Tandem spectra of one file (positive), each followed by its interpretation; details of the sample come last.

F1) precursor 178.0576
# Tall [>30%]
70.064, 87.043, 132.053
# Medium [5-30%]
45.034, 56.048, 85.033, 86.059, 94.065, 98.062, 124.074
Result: [M+Na]+ of C6H9N3O2, probably histidine, NC(Cc1c[nH]cn1)C(=O)O. Class: Carboxylic acids and derivatives. Another ion of the same compound would help confirm this. (p = 0.87). It comes off at 6.0 min.
Peak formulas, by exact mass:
  45.034 C2H5O+
  56.048 C3H6N+
  70.064 C4H8N+
  86.059 C4H8NO+
  87.043 C4H7O2+
  94.065 C6H8N+
  132.053 C5H7N3Na+

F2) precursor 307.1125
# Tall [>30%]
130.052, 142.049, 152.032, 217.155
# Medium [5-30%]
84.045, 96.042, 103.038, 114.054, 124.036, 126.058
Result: Ion formula C14H20NaO6+; adduct and structure open. Another ion of the same compound would help confirm this. Some main peaks are unassigned, so the spectrum may be mixed. It comes off at 6.0 min.

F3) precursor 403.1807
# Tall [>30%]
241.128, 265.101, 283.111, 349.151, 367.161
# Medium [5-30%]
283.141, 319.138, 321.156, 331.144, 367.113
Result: Mass differences fit 2 H2O to 367.161, 3 H2O to 349.151, C6H10O5 to 241.128. No confident formula. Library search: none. It comes off at 6.1 min.

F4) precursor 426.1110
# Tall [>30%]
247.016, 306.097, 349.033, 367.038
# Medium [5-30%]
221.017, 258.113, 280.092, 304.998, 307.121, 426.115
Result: Mass differences fit C3H9N to 367.038. Ranked ion formulas (unconfirmed): C20H21NNaO8+ (91% of fragment height). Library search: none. It comes off at 6.1 min.

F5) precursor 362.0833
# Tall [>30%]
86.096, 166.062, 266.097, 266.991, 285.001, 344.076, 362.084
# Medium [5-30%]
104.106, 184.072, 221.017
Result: By mass alone: 104.106 C5H14NO+, 86.096 C5H12N+. Ranked ion formulas (unconfirmed): C15H17NNaO8+ (98% of fragment height); C10H21NO11P+ (98% of fragment height). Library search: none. It comes off at 6.1 min.

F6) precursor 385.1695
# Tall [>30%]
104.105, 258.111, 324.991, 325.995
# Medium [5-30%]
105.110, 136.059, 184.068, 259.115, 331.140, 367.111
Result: Mass differences fit 3 H2O to 331.140. No confident formula. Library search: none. It comes off at 6.1 min.

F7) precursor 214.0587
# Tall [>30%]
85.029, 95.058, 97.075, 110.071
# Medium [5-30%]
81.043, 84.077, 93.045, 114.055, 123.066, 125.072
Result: By mass alone: 85.029 C4H5O2+. No confident formula. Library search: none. It comes off at 6.2 min.

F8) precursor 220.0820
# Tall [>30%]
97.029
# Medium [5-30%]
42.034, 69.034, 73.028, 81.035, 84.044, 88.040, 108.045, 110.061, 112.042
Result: Best ion formula, uncertain: C8H14NO6+. (p = 0.53). It comes off at 6.2 min.
Peak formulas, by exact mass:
  42.034 C2H4N+
  69.034 C4H5O+
  73.028 C3H5O2+
  81.035 C5H5O+
  84.044 C4H6NO+
  88.040 C3H6NO2+
  97.029 C5H5O2+
  108.045 C6H6NO+
  110.061 C6H8NO+

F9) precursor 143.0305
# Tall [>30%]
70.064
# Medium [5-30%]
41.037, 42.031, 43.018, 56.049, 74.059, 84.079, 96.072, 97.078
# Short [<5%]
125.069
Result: By mass alone: 43.018 C2H3O+, 41.037 C3H5+. No confident formula. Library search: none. It comes off at 6.2 min.

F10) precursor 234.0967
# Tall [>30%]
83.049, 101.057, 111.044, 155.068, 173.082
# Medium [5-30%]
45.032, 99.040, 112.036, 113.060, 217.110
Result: Best ion formula, uncertain: C9H16NO6+. (p = 0.88). It comes off at 6.2 min.
Peak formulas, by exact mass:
  45.032 C2H5O+
  83.049 C5H7O+
  111.044 C6H7O2+
  113.060 C6H9O2+
  155.068 C8H11O3+

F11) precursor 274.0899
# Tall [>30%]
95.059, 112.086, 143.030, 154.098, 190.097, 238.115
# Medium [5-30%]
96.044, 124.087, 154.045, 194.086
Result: Ion formula C9H17NNaO7+; adduct and structure open. Another ion of the same compound would help confirm this. It comes off at 6.2 min.

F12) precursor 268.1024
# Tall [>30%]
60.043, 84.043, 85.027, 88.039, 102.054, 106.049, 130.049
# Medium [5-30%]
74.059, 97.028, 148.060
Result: [M+H]+ of C9H17NO8; best candidate, uncertain: O=C(O)C(CO)NC1OC(CO)C(O)C(O)C1O. (p = 0.59). It comes off at 6.3 min.
Ranked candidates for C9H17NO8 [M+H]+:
  0.59 O=C(O)C(CO)NC1OC(CO)C(O)C(O)C1O
  0.06 O-(alpha-mannosyl)-serine, NC(COC1OC(CO)C(O)C(O)C1O)C(=O)O
  0.03 N-(1-Deoxy-1-fructosyl)serine, O=C(O)C(CO)NCC1(O)OC(CO)C(O)C1O
  0.32 none of these
Peak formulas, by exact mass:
  60.043 C2H6NO+
  74.059 C3H8NO+
  84.043 C4H6NO+
  85.027 C4H5O2+
  88.039 C3H6NO2+
  97.028 C5H5O2+
  102.054 C4H8NO2+
  106.049 C3H8NO3+
  130.049 C5H8NO3+
  148.060 C5H10NO4+

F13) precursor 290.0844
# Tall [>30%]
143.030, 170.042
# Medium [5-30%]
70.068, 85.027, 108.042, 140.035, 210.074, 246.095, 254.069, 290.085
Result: Ion C9H17NNaO8+, likely [M+Na]+ of C9H17NO8; structure open. (p = 0.71). It comes off at 6.3 min.
Ranked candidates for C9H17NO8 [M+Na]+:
  0.10 Neuraminic acid, NC1C(O)CC(O)(C(=O)O)OC1C(O)C(O)CO
  0.04 O=CC(NC(CO)C(=O)O)C(O)C(O)C(O)CO (in silico)
  0.86 none of these
Peak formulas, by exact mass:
  108.042 C4H7NNaO+
  140.035 C6H6NO3+
  143.030 C4H8NaO4+
  170.042 C5H9NNaO4+
  210.074 C8H13NNaO4+
  246.095 C8H17NNaO6+
  290.085 C9H17NNaO8+ precursor

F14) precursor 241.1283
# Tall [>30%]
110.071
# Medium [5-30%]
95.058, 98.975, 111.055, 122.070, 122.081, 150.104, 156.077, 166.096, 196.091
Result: Tentatively Homocarnosine, NCCCC(=O)NC(Cc1cnc[nH]1)C(=O)O or a related isomer (C10H16N4O3, [M+H]+). (p = 0.55). It comes off at 6.3 min.
Ranked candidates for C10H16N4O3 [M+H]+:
  0.33 Homocarnosine, NCCCC(=O)NC(Cc1cnc[nH]1)C(=O)O
  0.67 none of these
Peak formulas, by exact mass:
  95.058 C5H7N2+
  110.071 C5H8N3+
  111.055 C5H7N2O+
  122.070 C6H8N3+
  122.081 C4H12NO3+
  156.077 C6H10N3O2+
  166.096 C8H12N3O+

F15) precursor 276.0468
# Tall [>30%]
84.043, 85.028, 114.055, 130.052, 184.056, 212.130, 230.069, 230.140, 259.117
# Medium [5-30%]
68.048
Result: Best ion formula, uncertain: C8H15KNO7+. Another ion of the same compound would help confirm this. Some main peaks are unassigned, so the spectrum may be mixed. It comes off at 6.3 min.

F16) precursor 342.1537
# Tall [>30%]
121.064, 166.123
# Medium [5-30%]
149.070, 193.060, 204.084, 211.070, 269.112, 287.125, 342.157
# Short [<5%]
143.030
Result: Ion C16H24NO7+, likely [M+H]+ of C16H23NO7; structure open. (p = 0.78). It comes off at 6.3 min.
Peak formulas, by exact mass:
  121.064 C8H9O+
  166.123 C10H16NO+
  204.084 C8H14NO5+

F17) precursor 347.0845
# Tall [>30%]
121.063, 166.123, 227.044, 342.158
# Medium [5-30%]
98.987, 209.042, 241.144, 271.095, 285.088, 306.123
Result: Ion C11H20KN2O8+, likely [M+K]+ of C11H20N2O8; structure open. Another ion of the same compound would help confirm this. (p = 0.80). It comes off at 6.3 min.
Peak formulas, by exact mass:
  121.063 C8H9O+
  166.123 C10H16NO+
  227.044 C7H12KN2O4+

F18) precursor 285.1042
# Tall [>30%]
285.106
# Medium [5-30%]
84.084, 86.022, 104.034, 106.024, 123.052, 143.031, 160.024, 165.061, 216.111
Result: [M+Na]+ of C10H18N2O6; best candidate, uncertain: CC(=O)NC1OC(CO)C(O)C(O)C1NC(C)=O. (p = 0.57). It comes off at 6.4 min.
Ranked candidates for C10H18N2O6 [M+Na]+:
  0.57 CC(=O)NC1OC(CO)C(O)C(O)C1NC(C)=O
  0.43 none of these
Peak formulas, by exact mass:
  104.034 C3H6NO3+
  123.052 C4H8N2NaO+
  160.024 C5H6NO5+
  165.061 C6H10N2NaO2+
  285.106 C10H18N2NaO6+ precursor

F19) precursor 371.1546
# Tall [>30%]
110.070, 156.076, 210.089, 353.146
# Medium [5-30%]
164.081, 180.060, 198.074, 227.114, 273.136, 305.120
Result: [M+H]+ of C15H22N4O7; probably O=C(O)CCCC(NCCC(=O)NC(Cc1cnc[nH]1)C(=O)O)C(=O)O or a near isomer. (p = 0.73). It comes off at 6.4 min.
Ranked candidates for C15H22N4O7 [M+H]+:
  0.17 O=C(O)CCCC(NCCC(=O)NC(Cc1cnc[nH]1)C(=O)O)C(=O)O
  0.03 O=C(O)CCN(CCC(=O)O)CCC(=O)NC(Cc1cnc[nH]1)C(=O)O (in silico)
  0.80 none of these
Peak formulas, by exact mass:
  110.070 C5H8N3+
  156.076 C6H10N3O2+
  164.081 C8H10N3O+
  180.060 C4H10N3O5+
  198.074 C9H12NO4+
  273.136 C14H17N4O2+
  353.146 C15H21N4O6+

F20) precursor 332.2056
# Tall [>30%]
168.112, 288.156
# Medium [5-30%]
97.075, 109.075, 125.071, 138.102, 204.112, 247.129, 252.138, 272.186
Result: No confident formula. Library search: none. It comes off at 6.4 min.

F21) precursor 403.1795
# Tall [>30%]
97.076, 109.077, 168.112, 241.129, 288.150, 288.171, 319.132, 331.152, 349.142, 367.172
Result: Mass differences fit C6H10O5 to 241.129. By mass alone: 109.077 C6H9N2+. No confident formula. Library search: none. It comes off at 6.4 min.

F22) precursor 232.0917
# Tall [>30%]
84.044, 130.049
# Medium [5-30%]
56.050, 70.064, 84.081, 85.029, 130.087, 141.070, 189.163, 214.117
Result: Best ion formula, uncertain: C8H14N3O5+. (p = 0.51). It comes off at 6.4 min.
Peak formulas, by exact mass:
  56.050 C3H6N+
  70.064 C4H8N+
  84.044 C4H6NO+
  84.081 C5H10N+
  85.029 C4H5O2+
  130.049 C5H8NO3+
  130.087 C6H12NO2+

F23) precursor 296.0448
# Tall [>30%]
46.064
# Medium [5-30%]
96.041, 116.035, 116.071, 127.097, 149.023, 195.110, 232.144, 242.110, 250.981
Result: By mass alone: 116.071 C5H10NO2+, 46.064 C2H8N+. No confident formula. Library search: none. It comes off at 6.5 min.

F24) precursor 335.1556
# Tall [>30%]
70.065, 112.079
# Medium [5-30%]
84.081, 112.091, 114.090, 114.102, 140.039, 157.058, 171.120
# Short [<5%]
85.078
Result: By mass alone: 84.081 C5H10N+, 70.065 C4H8N+. No confident formula. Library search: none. It comes off at 6.5 min.

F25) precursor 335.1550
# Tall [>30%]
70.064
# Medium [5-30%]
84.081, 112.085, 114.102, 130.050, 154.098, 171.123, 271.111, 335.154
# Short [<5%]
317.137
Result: By mass alone: 84.081 C5H10N+, 70.064 C4H8N+. No confident formula. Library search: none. It comes off at 6.6 min.

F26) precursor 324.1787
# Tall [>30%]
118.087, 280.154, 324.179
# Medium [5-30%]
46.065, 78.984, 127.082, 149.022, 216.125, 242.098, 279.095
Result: By mass alone: 118.087 C5H12NO2+, 46.065 C2H8N+. No confident formula. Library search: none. It comes off at 6.7 min.

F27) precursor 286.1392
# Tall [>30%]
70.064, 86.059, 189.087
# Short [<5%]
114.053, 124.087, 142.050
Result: [M+H]+ of C12H19N3O5; probably O=C(O)CNC(=O)C1CC(O)CN1C(=O)C1CCCN1 or a near isomer. (p = 0.71). It comes off at 6.7 min.
Ranked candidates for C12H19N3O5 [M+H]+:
  0.71 O=C(O)CNC(=O)C1CC(O)CN1C(=O)C1CCCN1
  0.29 none of these
Peak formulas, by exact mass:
  70.064 C4H8N+
  86.059 C4H8NO+
  114.053 C5H8NO2+
  142.050 C6H8NO3+
  189.087 C7H13N2O4+

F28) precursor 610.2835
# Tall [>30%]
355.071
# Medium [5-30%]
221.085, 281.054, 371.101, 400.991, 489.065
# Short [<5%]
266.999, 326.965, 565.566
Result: Likely siloxane background ion. (p = 0.95). It comes off at 6.7 min.

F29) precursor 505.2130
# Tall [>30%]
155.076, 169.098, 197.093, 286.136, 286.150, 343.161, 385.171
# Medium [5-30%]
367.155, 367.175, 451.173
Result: Mass differences fit C6H10O5 to 343.161. No confident formula. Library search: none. It comes off at 6.7 min.

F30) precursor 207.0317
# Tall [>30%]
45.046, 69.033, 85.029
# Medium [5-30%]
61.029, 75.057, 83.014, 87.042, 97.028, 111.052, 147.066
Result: By mass alone: 87.042 C4H7O2+, 85.029 C4H5O2+, 83.014 C4H3O2+, 75.057 C2H7N2O+, 61.029 C2H5O2+. No confident formula. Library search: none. It comes off at 6.8 min.

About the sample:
Preparation in this study: UPLC-QTOF-MS of vinegar, positive mode.
Study design: Metabolites in vinegar were profiled by UPLC-QTOF-MS.
This injection: run type: pooled QC; method: positive mode UPLC-QTOF
Study: Analysis of metabolites in vinegar using UPLC-Qtof-MS
Tags: vinegar
MassIVE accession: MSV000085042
